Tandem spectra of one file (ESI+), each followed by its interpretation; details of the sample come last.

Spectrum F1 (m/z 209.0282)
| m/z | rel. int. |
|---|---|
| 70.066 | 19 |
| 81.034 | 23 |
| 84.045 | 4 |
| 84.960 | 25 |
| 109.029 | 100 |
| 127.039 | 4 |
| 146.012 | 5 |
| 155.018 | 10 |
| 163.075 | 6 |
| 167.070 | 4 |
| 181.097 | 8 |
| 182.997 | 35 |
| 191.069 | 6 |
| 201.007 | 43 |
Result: Small ions: 109.029 C6H5O2+, 81.034 C5H5O+. Eluted at 0.5 min.

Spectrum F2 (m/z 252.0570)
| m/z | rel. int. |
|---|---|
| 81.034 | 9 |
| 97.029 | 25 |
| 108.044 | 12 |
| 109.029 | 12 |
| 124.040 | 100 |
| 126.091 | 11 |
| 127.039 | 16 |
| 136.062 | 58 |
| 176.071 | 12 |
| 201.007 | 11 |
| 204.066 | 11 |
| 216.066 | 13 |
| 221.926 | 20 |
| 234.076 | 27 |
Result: No annotation. Eluted at 0.3 min.

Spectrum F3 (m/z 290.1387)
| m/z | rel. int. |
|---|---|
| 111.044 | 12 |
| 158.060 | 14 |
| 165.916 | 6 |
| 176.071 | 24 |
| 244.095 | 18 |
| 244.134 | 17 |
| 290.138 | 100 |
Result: C16H20NO4+; most likely C16H19NO4 as [M+H]+. No structure assigned. Confidence 0.86. Eluted at 3.7 min.
Peak assignments: 111.044: C6H7O2+ loss of C10H13NO2; 158.060: C10H8NO+ loss of C6H12O3; 176.071: C10H10NO2+ loss of C6H10O2; 244.134: C15H18NO2+ loss of CH2O2; 290.138: C16H20NO4+ precursor

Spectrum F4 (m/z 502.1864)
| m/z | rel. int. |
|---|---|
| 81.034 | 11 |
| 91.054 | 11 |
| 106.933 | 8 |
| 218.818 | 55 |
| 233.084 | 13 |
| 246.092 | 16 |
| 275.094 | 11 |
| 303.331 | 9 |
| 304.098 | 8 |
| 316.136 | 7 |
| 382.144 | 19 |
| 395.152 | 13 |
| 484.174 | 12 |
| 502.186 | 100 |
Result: Small ions: 91.054 C7H7+, 81.034 C5H5O+. Often a marker: 91.054 (benzyl or tropylium); isomers are possible. Eluted at 3.9 min.

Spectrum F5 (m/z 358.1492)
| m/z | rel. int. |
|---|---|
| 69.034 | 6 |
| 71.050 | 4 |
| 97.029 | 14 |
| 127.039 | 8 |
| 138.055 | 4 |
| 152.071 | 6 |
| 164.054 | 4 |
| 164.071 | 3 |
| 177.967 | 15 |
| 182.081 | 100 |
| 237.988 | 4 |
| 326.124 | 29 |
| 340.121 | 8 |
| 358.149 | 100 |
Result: Tentative formulas, best first: C16H24NO8+ 0.68. Under C16H24NO8+: peaks explained: 326.124 C15H20NO7+, 182.081 C9H12NO3+, 152.071 C8H10NO2+, 127.039 C6H7O3+, 97.029 C5H5O2+, 69.034 C4H5O+. Neutral losses: CH4O to 326.124. Eluted at 0.3 min.

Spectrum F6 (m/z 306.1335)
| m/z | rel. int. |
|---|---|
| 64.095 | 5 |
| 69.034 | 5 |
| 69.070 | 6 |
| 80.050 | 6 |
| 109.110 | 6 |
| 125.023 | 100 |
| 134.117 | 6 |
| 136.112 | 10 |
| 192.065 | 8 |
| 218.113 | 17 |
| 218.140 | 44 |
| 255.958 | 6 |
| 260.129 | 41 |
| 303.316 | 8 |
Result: C16H20NO5+; most likely C16H19NO5 as [M+H]+. No structure assigned. Likely class: Carboxylic acids and derivatives. Confidence 0.79. Eluted at 4.0 min.
Peak assignments: 69.034: C4H5O+; 69.070: C5H9+; 80.050: C5H6N+; 125.023: C6H5O3+ loss of C10H15NO2; 136.112: C9H14N+ loss of C7H6O5; 192.065: C10H10NO3+ loss of C6H10O2; 260.129: C15H18NO3+ loss of CH2O2

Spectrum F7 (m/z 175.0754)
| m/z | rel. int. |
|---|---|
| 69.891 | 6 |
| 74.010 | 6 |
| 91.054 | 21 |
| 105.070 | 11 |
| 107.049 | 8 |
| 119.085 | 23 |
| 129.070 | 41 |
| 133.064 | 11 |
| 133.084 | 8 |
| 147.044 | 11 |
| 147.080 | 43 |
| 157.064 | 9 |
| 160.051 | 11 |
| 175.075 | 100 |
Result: Composition C11H11O2+; not identified further. This scan alone may not settle the call. Confidence 0.98. Eluted at 2.5 min.
Peak assignments: 91.054: C7H7+ loss of C4H4O2; 105.070: C8H9+ loss of C3H2O2; 107.049: C7H7O+ loss of C4H4O; 119.085: C9H11+ loss of C2O2; 129.070: C10H9+ loss of CH2O2; 133.064: C9H9O+ loss of C2H2O; 147.044: C9H7O2+ loss of C2H4; 147.080: C10H11O+ loss of CO; 157.064: C11H9O+ loss of H2O; 160.051: C10H8O2+•; 175.075: C11H11O2+ precursor

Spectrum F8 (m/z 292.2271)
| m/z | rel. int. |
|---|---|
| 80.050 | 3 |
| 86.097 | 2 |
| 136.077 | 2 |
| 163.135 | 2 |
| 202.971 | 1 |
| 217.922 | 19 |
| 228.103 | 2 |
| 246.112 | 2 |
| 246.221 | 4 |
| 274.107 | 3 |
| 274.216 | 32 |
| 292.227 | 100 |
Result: C18H30NO2+; most likely C18H29NO2 as [M+H]+. No structure assigned. Confidence 0.72. Eluted at 3.2 min.
Peak assignments: 80.050: C5H6N+; 86.097: C5H12N+; 136.077: C8H10NO+ loss of C10H20O; 246.221: C17H28N+ loss of CH2O2; 274.216: C18H28NO+ loss of H2O; 292.227: C18H30NO2+ precursor
Ranked candidates: CC12CCC3C(CCC4NC(=O)CCC43C)C1CCC2O as [M+H]+: 0.10; CC12CCC3C(CCC45CC34CCC5=O)C1CCC2O as [M+NH4]+: 0.05; CC12CCC3C(CCC4C(=O)NCCC43C)C1CCC2O as [M+H]+: 0.04; 12-(3-hydroxy-6-methyl-2-pyridinyl)dodecan-2-one, CC(=O)CCCCCCCCCCc1nc(C)ccc1O as [M+H]+: 0.03; other: 0.78

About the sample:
Organisms in the study include: Botrytis cinerea, Bacillus subtilis
MS platform: Q Exactive HF
Method: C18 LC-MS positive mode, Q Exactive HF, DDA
Dataset: Botrytis-Bacillus - Interaction
Repository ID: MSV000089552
